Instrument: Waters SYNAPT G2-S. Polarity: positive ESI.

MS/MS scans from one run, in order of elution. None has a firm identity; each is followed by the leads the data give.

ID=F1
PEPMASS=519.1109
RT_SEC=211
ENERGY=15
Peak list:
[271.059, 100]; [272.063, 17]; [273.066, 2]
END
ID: Tentatively Malonylgenistin, O=C(O)CC(=O)OCC1OC(Oc2cc(O)c3c(=O)c(-c4ccc(O)cc4)coc3c2)C(O)C(O)C1O or a related isomer (C24H22O13, [M+H]+).
Annotated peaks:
  m/z 271.059 C15H11O5+
Ranked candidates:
  Malonylgenistin, O=C(O)CC(=O)OCC1OC(Oc2cc(O)c3c(=O)c(-c4ccc(O)cc4)coc3c2)C(O)C(O)C1O as [M+H]+: 0.10
  Pelargonidin 3-O-(6-O-malonyl-glucoside), O=C(O)CC(=O)OCC1OC(Oc2cc3c(O)cc(O)cc3[o+]c2-c2ccc(O)cc2)C(O)C(O)C1O as [M]+: 0.05
  not listed: 0.85

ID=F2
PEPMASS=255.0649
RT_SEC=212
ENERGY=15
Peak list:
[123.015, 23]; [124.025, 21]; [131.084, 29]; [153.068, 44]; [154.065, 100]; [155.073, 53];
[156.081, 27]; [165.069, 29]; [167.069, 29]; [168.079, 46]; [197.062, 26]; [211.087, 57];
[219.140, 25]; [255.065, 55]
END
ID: Ion formula C15H11O4+; adduct and structure open. A better scan would help confirm this. Much of the strong signal is not assigned to this ion.

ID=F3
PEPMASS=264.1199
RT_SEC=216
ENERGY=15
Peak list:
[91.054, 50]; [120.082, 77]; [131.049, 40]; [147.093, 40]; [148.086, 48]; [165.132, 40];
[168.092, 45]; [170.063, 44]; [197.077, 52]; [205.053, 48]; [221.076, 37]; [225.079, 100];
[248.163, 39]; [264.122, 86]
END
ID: Formula: undetermined. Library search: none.

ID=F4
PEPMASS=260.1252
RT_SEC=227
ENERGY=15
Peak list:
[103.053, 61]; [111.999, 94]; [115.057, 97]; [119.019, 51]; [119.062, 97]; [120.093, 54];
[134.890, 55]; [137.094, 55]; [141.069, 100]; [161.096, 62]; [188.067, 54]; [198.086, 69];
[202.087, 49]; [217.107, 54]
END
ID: Ion formula C13H19NNaO3+; adduct and structure open. This ion alone may not settle the call. Much of the strong signal is not assigned to this ion.

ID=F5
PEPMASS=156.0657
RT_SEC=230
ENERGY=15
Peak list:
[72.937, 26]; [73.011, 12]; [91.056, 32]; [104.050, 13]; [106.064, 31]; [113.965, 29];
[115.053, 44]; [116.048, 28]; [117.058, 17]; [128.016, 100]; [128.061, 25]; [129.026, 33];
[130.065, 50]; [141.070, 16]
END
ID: Ion formula C7H10NO3+; adduct and structure open. May be an in-source fragment. Much of the strong signal is not assigned to this ion.

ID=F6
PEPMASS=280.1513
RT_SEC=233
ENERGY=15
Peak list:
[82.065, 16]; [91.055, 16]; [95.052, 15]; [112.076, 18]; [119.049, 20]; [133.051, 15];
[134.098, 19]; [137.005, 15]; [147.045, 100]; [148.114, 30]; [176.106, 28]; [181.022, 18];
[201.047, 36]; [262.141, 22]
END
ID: Neutral losses: H2O to 262.141. Fragments with one fitting formula: 91.055 C7H7+, 82.065 C5H8N+. Formula: undetermined. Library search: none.

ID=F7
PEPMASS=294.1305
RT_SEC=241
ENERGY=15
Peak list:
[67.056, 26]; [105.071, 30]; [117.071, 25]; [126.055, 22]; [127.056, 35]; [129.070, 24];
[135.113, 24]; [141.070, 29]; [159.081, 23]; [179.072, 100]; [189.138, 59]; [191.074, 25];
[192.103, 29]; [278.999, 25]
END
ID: Fragments with one fitting formula: 141.070 C11H9+, 129.070 C10H9+, 117.071 C9H9+, 105.071 C8H9+, 67.056 C5H7+. Formula: undetermined. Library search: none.

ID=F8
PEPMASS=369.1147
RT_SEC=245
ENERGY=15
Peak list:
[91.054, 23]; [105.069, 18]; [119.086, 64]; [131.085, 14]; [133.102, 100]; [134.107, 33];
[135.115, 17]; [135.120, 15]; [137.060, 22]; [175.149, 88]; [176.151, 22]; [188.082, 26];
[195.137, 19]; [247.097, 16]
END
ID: Fragments with one fitting formula: 133.102 C10H13+, 119.086 C9H11+, 91.054 C7H7+. Tentative formulas, best first: C15H22NaO9+, score 0.13. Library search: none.
